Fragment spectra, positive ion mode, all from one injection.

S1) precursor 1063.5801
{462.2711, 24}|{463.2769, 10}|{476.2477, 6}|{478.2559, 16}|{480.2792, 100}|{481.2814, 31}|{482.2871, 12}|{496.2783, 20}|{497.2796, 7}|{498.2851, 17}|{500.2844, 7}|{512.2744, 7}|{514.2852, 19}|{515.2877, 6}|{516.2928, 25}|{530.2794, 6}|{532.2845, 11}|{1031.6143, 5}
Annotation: Ion formula probably C52H91N2O16S2+. This ion alone may not settle the call. Estimated probability 0.59. RT 4.0 min.

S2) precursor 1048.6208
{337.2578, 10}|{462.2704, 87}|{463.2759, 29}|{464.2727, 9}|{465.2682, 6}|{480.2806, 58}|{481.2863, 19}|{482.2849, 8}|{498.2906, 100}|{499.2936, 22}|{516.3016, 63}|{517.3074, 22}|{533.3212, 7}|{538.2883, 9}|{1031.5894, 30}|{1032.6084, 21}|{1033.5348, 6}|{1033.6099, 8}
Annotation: Mass differences fit NH3 to 1031.5894. Ion formula probably C52H94N3O14S2+. This ion alone may not settle the call. Estimated probability 0.89. RT 4.4 min.

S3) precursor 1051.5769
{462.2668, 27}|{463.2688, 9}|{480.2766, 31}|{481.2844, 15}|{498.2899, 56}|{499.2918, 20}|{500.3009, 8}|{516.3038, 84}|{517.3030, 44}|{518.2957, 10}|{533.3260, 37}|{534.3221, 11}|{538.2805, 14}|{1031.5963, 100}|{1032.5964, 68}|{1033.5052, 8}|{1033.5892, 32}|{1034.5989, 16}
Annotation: Ion formula probably C54H89N2O14P2+. This spectrum alone may not be enough to confirm it. RT 4.5 min.

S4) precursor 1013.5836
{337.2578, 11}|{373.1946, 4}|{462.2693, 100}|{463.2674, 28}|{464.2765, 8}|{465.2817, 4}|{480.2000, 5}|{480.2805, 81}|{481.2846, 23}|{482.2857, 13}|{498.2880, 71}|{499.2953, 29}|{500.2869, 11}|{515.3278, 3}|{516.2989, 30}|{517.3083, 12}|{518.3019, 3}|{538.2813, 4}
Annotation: Ion formula probably C52H89N2O13S2+. This ion alone may not settle the call. Estimated probability 0.82. RT 4.6 min.

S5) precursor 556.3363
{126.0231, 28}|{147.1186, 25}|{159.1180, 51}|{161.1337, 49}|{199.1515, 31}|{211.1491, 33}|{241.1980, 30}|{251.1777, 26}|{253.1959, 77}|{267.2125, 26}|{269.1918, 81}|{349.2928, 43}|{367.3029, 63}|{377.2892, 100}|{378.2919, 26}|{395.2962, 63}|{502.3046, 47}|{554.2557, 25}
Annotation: Mass differences fit 3 H2O to 502.3046. Peaks explained: 367.3029 C23H43OS+, 269.1918 C16H29OS+, 241.1980 C15H29S+, 199.1515 C12H23S+. Likely formula C29H49NO7S ([M+H]+, ion C29H50NO7S+). Class: Steroids and steroid derivatives. Estimated probability 0.84. RT 4.9 min.
Possible structures for C29H49NO7S [M+H]+ (probability): CC(=CCCC(C)C1CCC2C3C(O)C(O)C4CC(O)CCC4(C)C3CCC12C)C(=O)NCCS(=O)(=O)O (in silico) 0.07 | CC(CCCC(C)C1CCC2C3C(=O)CC4CC(O)CCC4(C)C3CC(O)C12C)C(=O)NCCS(=O)(=O)O (in silico) 0.03 | none of these 0.90

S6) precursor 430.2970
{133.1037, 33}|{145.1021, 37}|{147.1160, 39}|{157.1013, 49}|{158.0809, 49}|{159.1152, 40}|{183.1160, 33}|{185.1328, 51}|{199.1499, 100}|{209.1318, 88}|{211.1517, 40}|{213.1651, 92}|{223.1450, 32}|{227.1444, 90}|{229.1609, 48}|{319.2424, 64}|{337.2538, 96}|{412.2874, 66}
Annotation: Mass differences fit H2O to 412.2874. Peaks explained: 337.2538 C24H33O+, 209.1318 C16H17+. Composition C26H40NO4+; not identified further. Estimated probability 1.00. RT 5.0 min.

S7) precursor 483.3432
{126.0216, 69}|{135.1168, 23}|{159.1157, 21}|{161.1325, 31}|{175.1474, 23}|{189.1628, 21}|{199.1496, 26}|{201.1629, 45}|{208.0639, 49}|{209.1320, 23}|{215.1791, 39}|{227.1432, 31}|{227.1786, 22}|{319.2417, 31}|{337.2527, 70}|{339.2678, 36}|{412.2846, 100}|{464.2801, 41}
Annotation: Fragments: 412.2846 C26H38NO3+, 337.2527 C24H33O+, 215.1791 C16H23+, 201.1629 C15H21+. Likely glycocholic acid, CC(CCC(=O)NCC(=O)O)C1CCC2C3C(O)CC4CC(O)CCC4(C)C3CC(O)C12C or a close isomer (C26H43NO6, [M+NH4]+). Class: Steroids and steroid derivatives. Estimated probability 0.77. RT 5.0 min.
Possible structures for C26H43NO6 [M+NH4]+ (probability): glycocholic acid, CC(CCC(=O)NCC(=O)O)C1CCC2C3C(O)CC4CC(O)CCC4(C)C3CC(O)C12C 0.11 | glycohyocholic acid, CC(CCC(=O)NCC(=O)O)C1CCC2C3C(O)C(O)C4CC(O)CCC4(C)C3CCC12C 0.04 | CC(CCC(=O)NCC(=O)O)C1CCC2C3CC(O)C4CC(O)CCC4(C)C3CC(O)C12C 0.04 | none of these 0.81

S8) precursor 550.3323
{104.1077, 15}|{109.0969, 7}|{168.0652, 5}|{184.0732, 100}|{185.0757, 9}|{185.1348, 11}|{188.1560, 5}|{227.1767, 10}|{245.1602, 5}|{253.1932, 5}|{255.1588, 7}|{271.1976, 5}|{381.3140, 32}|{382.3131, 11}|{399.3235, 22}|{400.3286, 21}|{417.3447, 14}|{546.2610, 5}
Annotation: Low-mass fragments fit 104.1077 C5H14NO+. Possible markers: 104.1077 (choline). Ranked ion formulas (unconfirmed): C29H48N3O5S+ 0.10. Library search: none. RT 5.1 min.

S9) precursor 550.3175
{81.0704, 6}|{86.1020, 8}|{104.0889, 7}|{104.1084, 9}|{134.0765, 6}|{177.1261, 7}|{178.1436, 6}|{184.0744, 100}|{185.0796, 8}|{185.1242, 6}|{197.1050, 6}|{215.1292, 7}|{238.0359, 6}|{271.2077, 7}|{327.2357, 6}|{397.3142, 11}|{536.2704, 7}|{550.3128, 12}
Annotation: Likely formula C26H48NO9P ([M+H]+, ion C26H49NO9P+). Class: Glycerophospholipids. A better scan would help confirm this. Estimated probability 0.73. RT 5.3 min.

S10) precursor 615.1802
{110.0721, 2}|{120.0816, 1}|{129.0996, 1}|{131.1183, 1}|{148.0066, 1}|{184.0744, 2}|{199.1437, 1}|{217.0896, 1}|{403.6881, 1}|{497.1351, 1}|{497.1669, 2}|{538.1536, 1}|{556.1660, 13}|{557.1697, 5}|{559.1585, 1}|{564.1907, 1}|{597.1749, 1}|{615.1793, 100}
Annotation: Low-mass fragments fit 131.1183 C6H15N2O+, 120.0816 C8H10N+. No formula scored well. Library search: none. RT 5.6 min.

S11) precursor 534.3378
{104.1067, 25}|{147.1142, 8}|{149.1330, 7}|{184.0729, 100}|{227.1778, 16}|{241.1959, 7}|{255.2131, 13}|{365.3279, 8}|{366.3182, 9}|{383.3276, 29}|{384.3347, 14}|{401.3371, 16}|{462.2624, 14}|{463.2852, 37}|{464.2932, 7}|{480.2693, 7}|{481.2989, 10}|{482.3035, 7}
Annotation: Low-mass fragments fit 149.1330 C11H17+, 104.1067 C5H14NO+. Possible markers: 104.1067 (choline). No formula scored well. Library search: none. RT 5.7 min.

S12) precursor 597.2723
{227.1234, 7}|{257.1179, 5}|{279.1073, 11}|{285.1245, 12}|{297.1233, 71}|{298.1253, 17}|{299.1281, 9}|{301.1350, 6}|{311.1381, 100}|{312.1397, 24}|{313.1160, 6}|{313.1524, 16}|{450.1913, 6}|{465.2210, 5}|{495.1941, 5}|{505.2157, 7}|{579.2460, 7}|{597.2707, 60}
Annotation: Likely formula C34H36N4O6 ([M+H]+, ion C34H37N4O6+). A better scan would help confirm this. Estimated probability 0.85. RT 5.9 min.

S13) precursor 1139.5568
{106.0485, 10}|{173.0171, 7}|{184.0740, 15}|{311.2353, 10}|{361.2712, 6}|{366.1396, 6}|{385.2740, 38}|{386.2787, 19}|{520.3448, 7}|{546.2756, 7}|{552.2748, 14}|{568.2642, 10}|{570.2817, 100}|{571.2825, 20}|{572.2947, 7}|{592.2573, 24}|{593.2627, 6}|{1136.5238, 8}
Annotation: Composition C56H89N2O18P2+; not identified further. This ion alone may not settle the call. Some main peaks are unassigned, so the spectrum may be mixed. RT 6.3 min.

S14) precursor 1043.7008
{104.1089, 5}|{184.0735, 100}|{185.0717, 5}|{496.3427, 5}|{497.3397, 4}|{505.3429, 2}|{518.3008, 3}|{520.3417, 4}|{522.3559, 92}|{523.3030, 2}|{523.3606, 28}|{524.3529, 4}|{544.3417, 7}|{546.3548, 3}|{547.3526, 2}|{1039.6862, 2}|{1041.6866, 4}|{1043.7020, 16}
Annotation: Composition C52H105N2O14P2+; not identified further. Some main peaks are unassigned, so the spectrum may be mixed. RT 6.7 min.

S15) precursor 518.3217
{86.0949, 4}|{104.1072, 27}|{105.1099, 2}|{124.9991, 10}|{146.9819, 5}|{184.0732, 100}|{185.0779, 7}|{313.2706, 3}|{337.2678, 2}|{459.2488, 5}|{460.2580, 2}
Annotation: Assigned ions: 459.2488 C23H40O7P+, 124.9991 C2H6O4P+, 104.1072 C5H14NO+. Likely formula C26H48NO7P ([M+H]+, ion C26H49NO7P+). Class: Glycerophospholipids. Estimated probability 0.87. RT 6.8 min.

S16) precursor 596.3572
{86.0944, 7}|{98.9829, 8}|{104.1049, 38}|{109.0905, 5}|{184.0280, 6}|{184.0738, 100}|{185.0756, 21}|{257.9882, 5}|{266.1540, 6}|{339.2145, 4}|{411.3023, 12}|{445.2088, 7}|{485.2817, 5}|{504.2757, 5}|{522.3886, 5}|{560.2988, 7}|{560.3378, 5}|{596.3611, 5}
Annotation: Fragments: 411.3023 C24H44O3P+, 266.1540 C18H20NO+, 98.9829 H4O4P+. Likely formula C28H54NO10P ([M+H]+, ion C28H55NO10P+). Class: Glycerophospholipids. Estimated probability 0.88. RT 6.9 min.
Possible structures for C28H54NO10P [M+H]+ (probability): CCCCCC(O)C=CC1C(O)CC(O)C1CCCCCCC(=O)OC(CO)COP(=O)([O-])OCC[N+](C)(C)C (in silico) 0.16 | none of these 0.84

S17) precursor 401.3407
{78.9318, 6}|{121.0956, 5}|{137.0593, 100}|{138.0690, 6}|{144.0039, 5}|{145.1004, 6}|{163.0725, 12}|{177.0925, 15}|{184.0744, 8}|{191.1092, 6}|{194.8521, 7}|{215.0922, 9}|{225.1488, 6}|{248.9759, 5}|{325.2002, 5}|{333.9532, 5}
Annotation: Composition C27H45O2+; not identified further. A better scan would help confirm this. Estimated probability 0.98. RT 7.2 min.
Possible structures for C27H44O2 [M+H]+ (probability): CC(=CCCC1(C)CCc2cc(O)cc(C)c2O1)CCCC(C)CCCC(C)C 0.30 | none of these 0.70

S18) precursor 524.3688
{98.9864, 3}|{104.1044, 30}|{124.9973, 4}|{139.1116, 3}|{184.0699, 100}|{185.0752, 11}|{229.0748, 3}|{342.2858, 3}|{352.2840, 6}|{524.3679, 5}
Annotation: Composition C26H55NO7P+; not identified further. A better scan would help confirm this. RT 7.8 min.

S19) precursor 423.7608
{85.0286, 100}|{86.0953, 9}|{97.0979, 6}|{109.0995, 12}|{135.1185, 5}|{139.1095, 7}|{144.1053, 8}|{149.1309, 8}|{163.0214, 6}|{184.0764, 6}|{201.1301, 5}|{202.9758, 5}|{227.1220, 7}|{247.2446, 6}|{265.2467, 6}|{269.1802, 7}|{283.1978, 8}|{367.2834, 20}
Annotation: Low-mass fragments fit 86.0953 C5H12N+, 85.0286 C4H5O2+. No formula scored well. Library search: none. RT 7.8 min.

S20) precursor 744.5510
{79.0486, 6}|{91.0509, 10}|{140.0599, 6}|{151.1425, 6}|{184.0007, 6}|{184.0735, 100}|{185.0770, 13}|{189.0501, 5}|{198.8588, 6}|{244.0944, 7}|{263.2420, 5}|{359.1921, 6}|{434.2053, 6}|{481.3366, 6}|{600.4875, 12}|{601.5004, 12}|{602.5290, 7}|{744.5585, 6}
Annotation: Ion formula probably C41H79NO8P+. Estimated probability 0.71. RT 7.9 min.

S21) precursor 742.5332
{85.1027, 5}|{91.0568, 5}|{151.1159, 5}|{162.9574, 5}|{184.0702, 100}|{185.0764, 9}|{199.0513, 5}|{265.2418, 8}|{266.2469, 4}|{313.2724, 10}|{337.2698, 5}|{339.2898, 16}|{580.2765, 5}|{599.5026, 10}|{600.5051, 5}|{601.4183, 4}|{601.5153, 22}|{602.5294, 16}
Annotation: Mass differences fit C2H8NO4P to 601.5153. Fragment formulas: 601.5153 C39H69O4+, 600.5051 C35H71NO4P+, 599.5026 C39H67O4+, 339.2898 C21H39O3+, 313.2724 C19H37O3+, 199.0513 C9H12O3P+. Ion formula probably C41H77NO8P+. RT 8.0 min.

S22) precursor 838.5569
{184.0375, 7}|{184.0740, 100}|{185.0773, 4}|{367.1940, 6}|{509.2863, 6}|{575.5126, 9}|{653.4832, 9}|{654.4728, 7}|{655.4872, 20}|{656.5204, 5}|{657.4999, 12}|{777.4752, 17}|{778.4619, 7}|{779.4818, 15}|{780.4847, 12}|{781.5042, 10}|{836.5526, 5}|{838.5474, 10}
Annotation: Mass differences fit C3H9N to 779.4818. Peaks explained: 781.5042 C43H74O10P+, 780.4847 C42H71NO10P+, 779.4818 C43H72O10P+. [M+H]+ of C46H80NO10P; a weak lead is CCC=CCC(O)C=CC=CCCCCCCCC(=O)OC(COC(=O)CCCCCCCCc1oc(CCCCC)c(C)c1C)COP(=O)([O-])OCC[N+](C)(C)C or something close to it. Estimated probability 0.50. RT 8.1 min.

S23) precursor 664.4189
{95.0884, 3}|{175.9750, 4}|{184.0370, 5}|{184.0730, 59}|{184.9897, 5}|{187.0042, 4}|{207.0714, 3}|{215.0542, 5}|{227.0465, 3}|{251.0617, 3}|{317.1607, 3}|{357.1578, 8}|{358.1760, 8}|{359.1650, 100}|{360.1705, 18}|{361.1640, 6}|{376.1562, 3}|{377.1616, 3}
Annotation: Assigned ions: 359.1650 C24H23O3+, 357.1578 C21H26O3P+, 215.0542 C9H11O6+, 184.0370 C4H11NO5P+. Ion formula probably C33H63NO10P+. Estimated probability 0.59. RT 8.2 min.

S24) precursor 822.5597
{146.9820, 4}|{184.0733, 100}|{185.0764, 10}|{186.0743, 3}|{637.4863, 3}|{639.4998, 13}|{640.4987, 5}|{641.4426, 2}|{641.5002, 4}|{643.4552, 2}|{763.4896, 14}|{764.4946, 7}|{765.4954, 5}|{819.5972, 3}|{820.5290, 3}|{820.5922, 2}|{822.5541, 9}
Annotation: Tentatively the lipid PC 38:6;O (C46H80NO9P, [M+H]+). Estimated probability 0.52. RT 8.3 min.

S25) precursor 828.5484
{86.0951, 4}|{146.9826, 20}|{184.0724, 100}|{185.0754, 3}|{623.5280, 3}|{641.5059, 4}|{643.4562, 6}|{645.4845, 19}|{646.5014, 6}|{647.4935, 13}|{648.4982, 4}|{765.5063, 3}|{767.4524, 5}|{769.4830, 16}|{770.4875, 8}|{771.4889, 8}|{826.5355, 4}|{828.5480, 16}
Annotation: Ion formula probably C46H80NNaO8P+. Estimated probability 0.63. RT 8.3 min.

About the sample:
Source: Mus musculus
MS platform: maXis
Study design: Blood samples from antibiotic-treated mice were profiled by mass spectrometry.
Method: maXis qTOF
Material: blood
Study: Antibiotic Mice blood 2.11.19
Accession: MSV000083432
